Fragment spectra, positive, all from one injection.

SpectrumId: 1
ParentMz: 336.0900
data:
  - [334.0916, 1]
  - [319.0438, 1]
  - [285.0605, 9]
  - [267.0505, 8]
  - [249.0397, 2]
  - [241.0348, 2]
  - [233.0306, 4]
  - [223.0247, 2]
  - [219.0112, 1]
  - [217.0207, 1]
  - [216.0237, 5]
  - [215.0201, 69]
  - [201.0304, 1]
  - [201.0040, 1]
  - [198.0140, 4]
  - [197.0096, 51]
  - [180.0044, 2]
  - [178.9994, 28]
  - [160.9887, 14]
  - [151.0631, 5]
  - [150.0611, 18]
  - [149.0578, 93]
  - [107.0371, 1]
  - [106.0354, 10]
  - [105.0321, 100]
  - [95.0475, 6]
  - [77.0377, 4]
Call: Reads as calcium adduct ion (CaC11H22NO8+). (p = 0.53). Retention time: 358 s.

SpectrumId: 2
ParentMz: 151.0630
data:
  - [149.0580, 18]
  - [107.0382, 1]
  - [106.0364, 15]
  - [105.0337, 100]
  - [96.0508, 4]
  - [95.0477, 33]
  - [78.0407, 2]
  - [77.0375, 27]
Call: Likely formula C6H6N4O ([M+H]+, ion C6H7N4O+). This scan alone may not settle the call. (p = 0.80). Retention time: 358 s.

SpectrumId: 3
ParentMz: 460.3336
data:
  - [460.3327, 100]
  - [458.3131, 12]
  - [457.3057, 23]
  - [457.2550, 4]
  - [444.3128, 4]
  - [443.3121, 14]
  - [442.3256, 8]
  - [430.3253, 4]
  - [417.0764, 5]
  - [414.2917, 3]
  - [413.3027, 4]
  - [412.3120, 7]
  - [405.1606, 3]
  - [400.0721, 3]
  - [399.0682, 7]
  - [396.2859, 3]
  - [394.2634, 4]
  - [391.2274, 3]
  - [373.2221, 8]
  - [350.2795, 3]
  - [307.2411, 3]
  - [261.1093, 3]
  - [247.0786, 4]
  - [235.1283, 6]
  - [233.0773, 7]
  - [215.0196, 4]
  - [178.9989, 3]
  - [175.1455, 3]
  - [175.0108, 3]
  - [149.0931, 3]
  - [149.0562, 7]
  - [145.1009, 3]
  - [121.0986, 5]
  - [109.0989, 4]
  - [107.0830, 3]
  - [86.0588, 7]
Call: Neutral losses: H2O to 442.3256, CH2O to 430.3253, C2H6O to 414.2917. By mass alone: 86.0588 C4H8NO+. No confident formula. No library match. Retention time: 374 s.

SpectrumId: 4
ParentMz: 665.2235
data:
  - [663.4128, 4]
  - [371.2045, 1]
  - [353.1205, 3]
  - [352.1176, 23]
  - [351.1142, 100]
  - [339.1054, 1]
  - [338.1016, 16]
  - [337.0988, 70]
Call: Formula candidates: C35H37O13+ (94% of fragment height). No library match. Retention time: 381 s.

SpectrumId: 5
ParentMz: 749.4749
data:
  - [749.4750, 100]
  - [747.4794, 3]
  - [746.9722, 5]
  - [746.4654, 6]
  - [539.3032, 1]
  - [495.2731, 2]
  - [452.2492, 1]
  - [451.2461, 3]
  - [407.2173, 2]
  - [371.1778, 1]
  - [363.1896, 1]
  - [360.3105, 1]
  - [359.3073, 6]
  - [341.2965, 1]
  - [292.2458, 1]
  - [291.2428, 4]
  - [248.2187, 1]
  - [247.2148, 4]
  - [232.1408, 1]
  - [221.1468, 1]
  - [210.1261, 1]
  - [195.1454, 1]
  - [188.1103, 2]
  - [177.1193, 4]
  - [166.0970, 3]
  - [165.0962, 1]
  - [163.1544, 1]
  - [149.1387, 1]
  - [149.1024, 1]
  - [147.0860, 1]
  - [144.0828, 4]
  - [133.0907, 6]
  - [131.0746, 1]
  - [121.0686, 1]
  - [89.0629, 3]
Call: By mass alone: 163.1544 C6H19N4O+, 149.1387 C5H17N4O+. No confident formula. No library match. Retention time: 415 s.

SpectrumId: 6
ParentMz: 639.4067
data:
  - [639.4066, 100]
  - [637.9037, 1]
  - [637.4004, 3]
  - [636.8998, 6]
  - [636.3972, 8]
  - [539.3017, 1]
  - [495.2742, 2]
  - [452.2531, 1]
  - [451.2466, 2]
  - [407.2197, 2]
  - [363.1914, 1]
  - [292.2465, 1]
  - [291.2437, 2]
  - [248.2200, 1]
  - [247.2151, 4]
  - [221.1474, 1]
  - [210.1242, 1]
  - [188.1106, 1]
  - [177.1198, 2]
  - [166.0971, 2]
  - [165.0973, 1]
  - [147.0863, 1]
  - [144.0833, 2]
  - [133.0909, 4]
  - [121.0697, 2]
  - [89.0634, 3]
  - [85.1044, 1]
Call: The ion is C33H60NaO10+. This ion alone may not settle the call. Retention time: 416 s.

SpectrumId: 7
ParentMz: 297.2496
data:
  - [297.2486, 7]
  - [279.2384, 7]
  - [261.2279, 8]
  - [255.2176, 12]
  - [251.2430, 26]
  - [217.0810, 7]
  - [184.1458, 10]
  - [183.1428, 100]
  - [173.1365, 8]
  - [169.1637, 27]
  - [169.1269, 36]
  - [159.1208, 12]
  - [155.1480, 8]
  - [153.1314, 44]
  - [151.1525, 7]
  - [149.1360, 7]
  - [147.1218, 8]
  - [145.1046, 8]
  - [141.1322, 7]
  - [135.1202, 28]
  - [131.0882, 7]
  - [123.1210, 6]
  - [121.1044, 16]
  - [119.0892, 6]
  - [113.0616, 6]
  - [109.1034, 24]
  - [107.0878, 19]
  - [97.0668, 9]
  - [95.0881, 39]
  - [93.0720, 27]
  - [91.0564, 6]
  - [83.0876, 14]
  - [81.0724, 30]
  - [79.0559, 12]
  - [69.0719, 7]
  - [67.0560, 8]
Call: Neutral losses: CH2O2 to 251.2430. By mass alone: 97.0668 C6H9O+, 79.0559 C6H7+, 69.0719 C5H9+, 67.0560 C5H7+. No confident formula. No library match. Retention time: 423 s.

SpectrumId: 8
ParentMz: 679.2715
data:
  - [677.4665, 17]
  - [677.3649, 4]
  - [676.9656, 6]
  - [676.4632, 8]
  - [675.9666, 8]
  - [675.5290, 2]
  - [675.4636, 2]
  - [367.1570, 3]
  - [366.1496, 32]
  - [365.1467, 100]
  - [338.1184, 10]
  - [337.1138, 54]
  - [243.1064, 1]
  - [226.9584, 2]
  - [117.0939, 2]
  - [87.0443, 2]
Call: Formula candidates: C37H43O12+ (61% of fragment height). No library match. Retention time: 527 s.

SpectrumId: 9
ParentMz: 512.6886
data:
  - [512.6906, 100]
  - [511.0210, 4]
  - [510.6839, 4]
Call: Reads as inorganic or metal-containing ion. This scan alone may not settle the call. (p = 0.77). Retention time: 566 s.

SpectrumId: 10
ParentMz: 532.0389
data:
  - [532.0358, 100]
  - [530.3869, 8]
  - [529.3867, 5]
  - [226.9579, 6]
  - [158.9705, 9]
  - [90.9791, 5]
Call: Reads as inorganic or metal-containing ion. This scan alone may not settle the call. (p = 0.61). Retention time: 574 s.

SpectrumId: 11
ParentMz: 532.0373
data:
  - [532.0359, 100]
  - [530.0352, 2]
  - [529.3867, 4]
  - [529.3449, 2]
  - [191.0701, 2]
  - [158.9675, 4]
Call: Reads as inorganic or metal-containing ion. This scan alone may not settle the call. (p = 0.70). Retention time: 575 s.

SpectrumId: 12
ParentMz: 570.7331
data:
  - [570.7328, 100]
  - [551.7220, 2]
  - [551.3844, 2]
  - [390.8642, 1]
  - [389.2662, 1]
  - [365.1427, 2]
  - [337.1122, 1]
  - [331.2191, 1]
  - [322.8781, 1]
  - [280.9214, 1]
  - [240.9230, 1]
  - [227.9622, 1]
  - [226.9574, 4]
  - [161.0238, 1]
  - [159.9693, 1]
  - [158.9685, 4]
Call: Reads as inorganic or metal-containing ion. This scan alone may not settle the call. (p = 0.78). Retention time: 597 s.

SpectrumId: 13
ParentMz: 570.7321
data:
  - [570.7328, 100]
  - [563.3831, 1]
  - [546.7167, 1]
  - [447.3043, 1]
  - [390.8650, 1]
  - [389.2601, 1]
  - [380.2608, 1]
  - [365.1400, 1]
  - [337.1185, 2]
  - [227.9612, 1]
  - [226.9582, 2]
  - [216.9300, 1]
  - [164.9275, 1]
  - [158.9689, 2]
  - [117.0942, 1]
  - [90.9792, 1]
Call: Reads as inorganic or metal-containing ion. (p = 0.80). Retention time: 598 s.

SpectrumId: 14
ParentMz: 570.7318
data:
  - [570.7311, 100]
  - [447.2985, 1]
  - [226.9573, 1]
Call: Reads as inorganic or metal-containing ion. This scan alone may not settle the call. (p = 0.78). Retention time: 600 s.

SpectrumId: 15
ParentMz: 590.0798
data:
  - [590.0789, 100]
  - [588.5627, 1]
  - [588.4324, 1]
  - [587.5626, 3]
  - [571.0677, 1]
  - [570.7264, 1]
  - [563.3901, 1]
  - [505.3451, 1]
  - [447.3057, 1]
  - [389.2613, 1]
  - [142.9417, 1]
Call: Reads as inorganic or metal-containing ion. This scan alone may not settle the call. (p = 0.72). Retention time: 610 s.

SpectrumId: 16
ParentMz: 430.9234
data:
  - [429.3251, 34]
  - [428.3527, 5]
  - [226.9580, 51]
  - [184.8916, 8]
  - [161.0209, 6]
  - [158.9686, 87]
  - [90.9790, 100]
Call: Reads as inorganic or metal-containing ion. (p = 0.80). Retention time: 621 s.

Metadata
Organism: Homo sapiens
Acquired on: impact
Method: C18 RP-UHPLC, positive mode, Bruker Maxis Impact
Material: Stool
Dataset: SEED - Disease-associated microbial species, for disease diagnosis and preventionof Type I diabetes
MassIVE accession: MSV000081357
